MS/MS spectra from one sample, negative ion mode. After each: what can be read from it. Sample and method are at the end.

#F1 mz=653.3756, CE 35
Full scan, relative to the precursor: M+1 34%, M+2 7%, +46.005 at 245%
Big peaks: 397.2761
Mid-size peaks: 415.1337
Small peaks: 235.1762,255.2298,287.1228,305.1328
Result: Ion formula probably C31H57O14-. This scan alone may not settle the call. Some main peaks are unassigned, so the spectrum may be mixed. It comes off at 81.2 min.

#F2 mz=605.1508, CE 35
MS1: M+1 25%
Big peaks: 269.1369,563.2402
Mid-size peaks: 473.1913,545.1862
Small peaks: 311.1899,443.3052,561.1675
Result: Ion formula probably C28H29O15-. This scan alone may not settle the call. Some main peaks are unassigned, so the spectrum may be mixed. It comes off at 80.4 min.

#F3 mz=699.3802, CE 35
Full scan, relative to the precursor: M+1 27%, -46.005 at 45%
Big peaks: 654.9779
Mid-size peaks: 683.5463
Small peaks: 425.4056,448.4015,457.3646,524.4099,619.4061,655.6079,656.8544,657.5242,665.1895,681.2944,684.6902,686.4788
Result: Ion formula probably C32H59O16-. Another ion of the same compound would help confirm this. Some main peaks are unassigned, so the spectrum may be mixed. It comes off at 81.4 min.

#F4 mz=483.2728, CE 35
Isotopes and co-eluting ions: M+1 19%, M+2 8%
Big peaks: 255.1744 [C18H23O-]
Mid-size peaks: 153.0100
Small peaks: 227.0553 [C10H11O6-],465.4102
Result: Tentatively the lipid LPG 16:0 (C22H45O9P, [M-H]-). This scan alone may not settle the call. It comes off at 80.5 min.

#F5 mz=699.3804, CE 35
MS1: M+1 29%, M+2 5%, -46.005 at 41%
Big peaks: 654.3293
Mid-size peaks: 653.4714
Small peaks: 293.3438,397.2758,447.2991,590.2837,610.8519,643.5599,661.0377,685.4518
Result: Ion formula probably C32H59O16-. Another ion of the same compound would help confirm this. Some main peaks are unassigned, so the spectrum may be mixed. It comes off at 81.2 min.

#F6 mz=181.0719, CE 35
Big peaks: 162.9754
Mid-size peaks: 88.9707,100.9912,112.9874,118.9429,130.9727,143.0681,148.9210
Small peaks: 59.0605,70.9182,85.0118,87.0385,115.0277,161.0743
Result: Ion formula probably C6H13O6-. This scan alone may not settle the call. Some main peaks are unassigned, so the spectrum may be mixed. It comes off at 80.6 min.

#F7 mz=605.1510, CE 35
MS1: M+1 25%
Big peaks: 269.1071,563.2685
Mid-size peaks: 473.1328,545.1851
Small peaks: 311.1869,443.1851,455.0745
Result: Ion formula probably C28H29O15-. This scan alone may not settle the call. Some main peaks are unassigned, so the spectrum may be mixed. It comes off at 81.0 min.

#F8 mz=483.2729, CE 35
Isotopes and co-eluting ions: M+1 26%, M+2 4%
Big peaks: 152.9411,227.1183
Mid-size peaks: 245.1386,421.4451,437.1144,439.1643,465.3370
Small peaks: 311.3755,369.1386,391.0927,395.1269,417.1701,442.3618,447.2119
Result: Ion formula probably C22H44O9P-. This scan alone may not settle the call. Some main peaks are unassigned, so the spectrum may be mixed. It comes off at 80.5 min.

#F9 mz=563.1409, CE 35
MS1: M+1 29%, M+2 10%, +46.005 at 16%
Big peaks: 269.1325 [C21H17-]
Mid-size peaks: 431.3259,503.2271
Small peaks: 311.0358,516.5445,519.3877,544.4276,545.3142
Result: Ion formula probably C26H27O14-. It comes off at 80.7 min.
Chance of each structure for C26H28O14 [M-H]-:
- 11% Schaftoside, O=c1cc(-c2ccc(O)cc2)oc2c(C3OCC(O)C(O)C3O)c(O)c(C3OC(CO)C(O)C(O)C3O)c(O)c12
- 5% Apiin, O=c1cc(-c2ccc(O)cc2)oc2cc(OC3OC(CO)C(O)C(O)C3OC3OCC(O)(CO)C3O)cc(O)c12
- 84% something else

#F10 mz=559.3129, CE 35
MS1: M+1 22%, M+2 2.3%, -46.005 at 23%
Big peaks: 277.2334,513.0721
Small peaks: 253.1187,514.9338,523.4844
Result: Ion formula probably C28H47O11-. This scan alone may not settle the call. Some main peaks are unassigned, so the spectrum may be mixed. It comes off at 81.4 min.

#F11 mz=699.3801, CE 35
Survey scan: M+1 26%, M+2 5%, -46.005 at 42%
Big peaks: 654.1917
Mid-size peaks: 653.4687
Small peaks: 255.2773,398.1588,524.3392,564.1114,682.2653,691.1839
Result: Ion formula probably C32H59O16-. Another ion of the same compound would help confirm this. Some main peaks are unassigned, so the spectrum may be mixed. It comes off at 81.3 min.

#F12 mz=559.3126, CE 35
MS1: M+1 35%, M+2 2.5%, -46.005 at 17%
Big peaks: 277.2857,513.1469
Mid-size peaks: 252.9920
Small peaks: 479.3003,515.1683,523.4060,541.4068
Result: Ion formula probably C28H47O11-. This scan alone may not settle the call. Some main peaks are unassigned, so the spectrum may be mixed. It comes off at 81.5 min.

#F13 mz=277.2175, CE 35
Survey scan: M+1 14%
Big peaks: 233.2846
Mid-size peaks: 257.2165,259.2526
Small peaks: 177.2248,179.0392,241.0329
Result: Ion formula probably C18H29O2-. Some main peaks are unassigned, so the spectrum may be mixed. It comes off at 81.0 min.

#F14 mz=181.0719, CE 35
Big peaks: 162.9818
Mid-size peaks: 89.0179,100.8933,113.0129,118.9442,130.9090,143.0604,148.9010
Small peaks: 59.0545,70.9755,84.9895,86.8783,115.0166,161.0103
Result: Ion formula probably C6H13O6-. This scan alone may not settle the call. Some main peaks are unassigned, so the spectrum may be mixed. The spectrum may be mixed. It comes off at 81.4 min.

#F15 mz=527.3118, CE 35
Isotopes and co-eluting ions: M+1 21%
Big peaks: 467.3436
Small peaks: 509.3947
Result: Candidate ion formulas, none certain: C22H47N4O8S- (74% of fragment height). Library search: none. It comes off at 80.8 min.

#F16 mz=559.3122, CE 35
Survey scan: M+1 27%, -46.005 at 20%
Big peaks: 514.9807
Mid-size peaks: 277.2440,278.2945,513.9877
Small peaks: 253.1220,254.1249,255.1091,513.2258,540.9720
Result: Ion formula probably C28H47O11-. This scan alone may not settle the call. Some main peaks are unassigned, so the spectrum may be mixed. It comes off at 81.2 min.

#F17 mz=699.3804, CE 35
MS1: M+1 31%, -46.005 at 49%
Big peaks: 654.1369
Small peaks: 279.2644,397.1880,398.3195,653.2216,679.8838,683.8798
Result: Ion formula probably C32H59O16-. Another ion of the same compound would help confirm this. Some main peaks are unassigned, so the spectrum may be mixed. It comes off at 81.3 min.

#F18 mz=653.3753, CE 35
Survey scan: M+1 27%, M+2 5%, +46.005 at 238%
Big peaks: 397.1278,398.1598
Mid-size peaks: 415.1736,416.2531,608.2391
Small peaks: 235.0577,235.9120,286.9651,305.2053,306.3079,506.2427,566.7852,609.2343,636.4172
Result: Ion formula probably C31H57O14-. This scan alone may not settle the call. Some main peaks are unassigned, so the spectrum may be mixed. It comes off at 81.3 min.

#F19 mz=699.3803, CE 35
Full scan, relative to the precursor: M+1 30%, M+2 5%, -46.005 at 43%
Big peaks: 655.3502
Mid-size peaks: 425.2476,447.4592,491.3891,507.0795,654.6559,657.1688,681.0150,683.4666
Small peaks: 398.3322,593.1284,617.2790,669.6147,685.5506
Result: Ion formula probably C32H59O16-. Another ion of the same compound would help confirm this. It comes off at 81.4 min.

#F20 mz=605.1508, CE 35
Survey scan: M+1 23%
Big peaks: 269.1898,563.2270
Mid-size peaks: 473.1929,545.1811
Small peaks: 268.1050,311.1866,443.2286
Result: Ion formula probably C28H29O15-. This scan alone may not settle the call. Some main peaks are unassigned, so the spectrum may be mixed. It comes off at 80.4 min.

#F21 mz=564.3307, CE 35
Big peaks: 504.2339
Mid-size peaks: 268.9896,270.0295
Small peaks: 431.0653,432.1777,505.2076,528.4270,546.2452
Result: Ion formula probably C27H51NO9P-. Some main peaks are unassigned, so the spectrum may be mixed. It comes off at 80.4 min.

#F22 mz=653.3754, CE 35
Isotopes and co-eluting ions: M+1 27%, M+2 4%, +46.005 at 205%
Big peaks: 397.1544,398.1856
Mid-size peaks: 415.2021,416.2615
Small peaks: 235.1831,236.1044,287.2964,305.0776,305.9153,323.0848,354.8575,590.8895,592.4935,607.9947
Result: Ion formula probably C31H57O14-. This scan alone may not settle the call. It comes off at 81.3 min.

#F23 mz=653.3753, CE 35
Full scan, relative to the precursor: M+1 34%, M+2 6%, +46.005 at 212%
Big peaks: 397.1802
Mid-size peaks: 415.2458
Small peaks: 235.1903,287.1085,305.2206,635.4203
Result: Ion formula probably C31H57O14-. This scan alone may not settle the call. Some main peaks are unassigned, so the spectrum may be mixed. It comes off at 81.2 min.

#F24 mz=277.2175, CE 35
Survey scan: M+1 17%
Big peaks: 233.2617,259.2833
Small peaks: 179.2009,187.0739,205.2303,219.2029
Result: Ion formula probably C18H29O2-. This scan alone may not settle the call. Some main peaks are unassigned, so the spectrum may be mixed. It comes off at 81.0 min.

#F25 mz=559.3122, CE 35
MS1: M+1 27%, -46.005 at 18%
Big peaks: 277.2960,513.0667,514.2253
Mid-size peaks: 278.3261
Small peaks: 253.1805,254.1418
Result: Ion formula probably C28H47O11-. Some main peaks are unassigned, so the spectrum may be mixed. It comes off at 80.9 min.

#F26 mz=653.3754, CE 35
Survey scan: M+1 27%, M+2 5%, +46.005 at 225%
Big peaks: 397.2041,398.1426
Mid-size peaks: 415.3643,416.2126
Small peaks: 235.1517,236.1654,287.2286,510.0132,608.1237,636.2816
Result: Ion formula probably C31H57O14-. This scan alone may not settle the call. It comes off at 81.4 min.

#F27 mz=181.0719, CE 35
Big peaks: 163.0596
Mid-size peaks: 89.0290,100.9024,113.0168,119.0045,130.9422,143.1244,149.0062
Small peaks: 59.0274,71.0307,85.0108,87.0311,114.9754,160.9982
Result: Ion formula probably C6H13O6-. Some main peaks are unassigned, so the spectrum may be mixed. It comes off at 81.3 min.

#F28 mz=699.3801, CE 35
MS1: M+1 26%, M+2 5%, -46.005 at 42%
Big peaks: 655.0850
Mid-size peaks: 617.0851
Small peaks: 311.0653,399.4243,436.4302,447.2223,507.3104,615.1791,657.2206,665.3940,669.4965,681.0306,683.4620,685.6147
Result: Ion formula probably C32H59O16-. Another ion of the same compound would help confirm this. Some main peaks are unassigned, so the spectrum may be mixed. It comes off at 81.3 min.

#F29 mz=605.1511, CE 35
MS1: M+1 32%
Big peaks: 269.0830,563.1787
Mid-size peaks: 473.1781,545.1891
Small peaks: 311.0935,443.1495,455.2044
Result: Ion formula probably C28H29O15-. This scan alone may not settle the call. It comes off at 81.1 min.

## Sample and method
Listed for the study as a whole: Petroselinum crispum, blank sample
Acquired on: LTQ-FT (Thermo Fisher Scientific)
Sample metadata: organism: Petroselinum crispum; tissue: shoot; cultivar: Paramount; treatment: greenhouse grown, 15N labeled
Data set: LC-MS analysis of parsley
